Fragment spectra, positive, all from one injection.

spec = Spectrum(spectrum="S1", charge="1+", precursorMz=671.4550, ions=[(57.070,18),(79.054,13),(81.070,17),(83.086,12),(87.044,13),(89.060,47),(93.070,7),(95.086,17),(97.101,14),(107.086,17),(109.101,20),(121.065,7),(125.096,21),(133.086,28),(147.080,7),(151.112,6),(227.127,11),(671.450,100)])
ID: Small ions: 151.112 C10H15O+, 133.086 C6H13O3+, 121.065 C8H9O+, 109.101 C8H13+, 107.086 C8H11+, 97.101 C7H13+, 95.086 C7H11+, 93.070 C7H9+, 89.060 C4H9O2+, 87.044 C4H7O2+, 83.086 C6H11+, 81.070 C6H9+, 79.054 C6H7+, 57.070 C4H9+. Commonly read as 133.086 (polyethylene glycol unit), 89.060 (polyethylene glycol unit), though other structures fit. Tentative formulas, best first: C37H67O8S+, score 0.08. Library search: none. Retention time: 377 s.

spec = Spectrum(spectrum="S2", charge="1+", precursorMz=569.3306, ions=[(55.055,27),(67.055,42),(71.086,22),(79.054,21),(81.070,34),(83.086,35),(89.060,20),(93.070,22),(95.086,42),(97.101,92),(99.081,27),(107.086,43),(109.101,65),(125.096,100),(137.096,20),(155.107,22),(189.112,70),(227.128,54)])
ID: Small ions: 155.107 C9H15O2+, 137.096 C9H13O+, 109.101 C8H13+, 107.086 C8H11+, 99.081 C6H11O+, 97.101 C7H13+, 95.086 C7H11+, 93.070 C7H9+, 89.060 C4H9O2+, 83.086 C6H11+, 81.070 C6H9+, 79.054 C6H7+, 71.086 C5H11+, 67.055 C5H7+, 55.055 C4H7+. Commonly read as 89.060 (polyethylene glycol unit), though other structures fit. Tentative formulas, best first: C30H49O10+, score 0.46. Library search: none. Retention time: 374 s.

spec = Spectrum(spectrum="S3", charge="1+", precursorMz=323.1980, ions=[(137.000,100,"C3H6O4P+"),(155.010,15,"C3H8O5P+"),(211.073,20,"C7H16O5P+"),(267.135,6,"C11H24O5P+")])
ID: [M+H]+ of C15H31O5P, probably butyl 3-dibutoxyphosphorylpropanoate, CCCCOC(=O)CCP(=O)(OCCCC)OCCCC. Class: Organic phosphonic acids and derivatives. Retention time: 373 s.
Candidates for C15H31O5P [M+H]+, with the chance of each: butyl 3-dibutoxyphosphorylpropanoate, CCCCOC(=O)CCP(=O)(OCCCC)OCCCC (73%); not listed (27%)

spec = Spectrum(spectrum="S4", charge="1+", precursorMz=297.2421, ions=[(55.055,36,"C4H7+"),(57.070,40,"C4H9+"),(67.055,76,"C5H7+"),(69.070,63,"C5H9+"),(71.086,36,"C5H11+"),(81.070,100,"C6H9+"),(83.086,46,"C6H11+"),(93.070,52,"C7H9+"),(95.086,99,"C7H11+"),(97.101,54,"C7H13+"),(107.086,59,"C8H11+"),(109.101,70,"C8H13+"),(121.101,54),(123.117,35,"C9H15+"),(125.096,42),(135.117,48,"C10H15+"),(261.222,34,"C18H29O+"),(279.233,71)])
ID: Tentatively the lipid FA 18:1;O2 (C18H34O4, [M+H-H2O]+). Retention time: 380 s.

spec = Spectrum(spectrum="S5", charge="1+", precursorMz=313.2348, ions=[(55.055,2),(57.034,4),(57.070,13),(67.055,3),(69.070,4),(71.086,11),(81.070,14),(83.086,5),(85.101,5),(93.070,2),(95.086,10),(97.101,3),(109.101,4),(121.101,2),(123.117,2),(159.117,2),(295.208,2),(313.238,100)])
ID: Small ions: 109.101 C8H13+, 97.101 C7H13+, 95.086 C7H11+, 93.070 C7H9+, 85.101 C6H13+, 83.086 C6H11+, 81.070 C6H9+, 71.086 C5H11+, 69.070 C5H9+, 67.055 C5H7+, 57.070 C4H9+, 57.034 C3H5O+, 55.055 C4H7+. No confident formula. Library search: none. Retention time: 378 s.

spec = Spectrum(spectrum="S6", charge="1+", precursorMz=527.2466, ions=[(67.055,33,"C5H7+"),(71.086,29,"C5H11+"),(81.070,25,"C6H9+"),(83.086,26,"C6H11+"),(95.085,22,"C7H11+"),(97.101,48,"C7H13+"),(99.081,31,"C6H11O+"),(107.049,25,"C7H7O+"),(107.086,27,"C8H11+"),(109.101,24,"C8H13+"),(125.096,47),(133.065,29,"C9H9O+"),(149.060,47,"C9H9O2+"),(177.055,22,"C10H9O3+"),(223.094,29,"C10H16NaO4+"),(267.120,34,"C12H20NaO5+"),(467.226,25,"C22H36NaO9+"),(527.246,100,"precursor")])
ID: Ion formula probably C24H40NaO11+. The call may need more than this one scan. Retention time: 377 s.

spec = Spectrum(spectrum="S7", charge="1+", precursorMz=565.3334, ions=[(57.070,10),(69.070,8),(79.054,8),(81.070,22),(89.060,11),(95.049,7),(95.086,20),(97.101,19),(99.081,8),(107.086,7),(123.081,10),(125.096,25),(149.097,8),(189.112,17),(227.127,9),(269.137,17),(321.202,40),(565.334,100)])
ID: Small ions: 149.097 C10H13O+, 123.081 C8H11O+, 107.086 C8H11+, 99.081 C6H11O+, 97.101 C7H13+, 95.086 C7H11+, 95.049 C6H7O+, 89.060 C4H9O2+, 81.070 C6H9+, 79.054 C6H7+, 69.070 C5H9+, 57.070 C4H9+. Commonly read as 89.060 (polyethylene glycol unit), though other structures fit. Tentative formulas, best first: C26H49N2O11+, score 0.35. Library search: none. Retention time: 375 s.

spec = Spectrum(spectrum="S8", charge="1+", precursorMz=357.2612, ions=[(55.055,5,"C4H7+"),(57.070,12,"C4H9+"),(67.055,5,"C5H7+"),(69.070,6,"C5H9+"),(81.070,6,"C6H9+"),(83.086,13,"C6H11+"),(85.101,9,"C6H13+"),(93.070,3,"C7H9+"),(95.086,7,"C7H11+"),(97.101,12,"C7H13+"),(107.086,6,"C8H11+"),(109.101,4,"C8H13+"),(111.081,4,"C7H11O+"),(113.096,8,"C7H13O+"),(121.101,4),(125.096,12),(189.112,8,"C9H17O4+"),(357.262,100,"precursor")])
ID: Ion formula probably C20H37O5+. Retention time: 380 s.

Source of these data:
Source: Homo sapiens
MS platform: Q Exactive
Study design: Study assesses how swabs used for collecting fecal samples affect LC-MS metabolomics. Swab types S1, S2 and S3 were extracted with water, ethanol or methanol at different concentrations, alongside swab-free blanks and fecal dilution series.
Method: C18 RP-UHPLC Q Exactive positive
Swab type: S3
Extract: 90% ethanol
Material: feces
Study: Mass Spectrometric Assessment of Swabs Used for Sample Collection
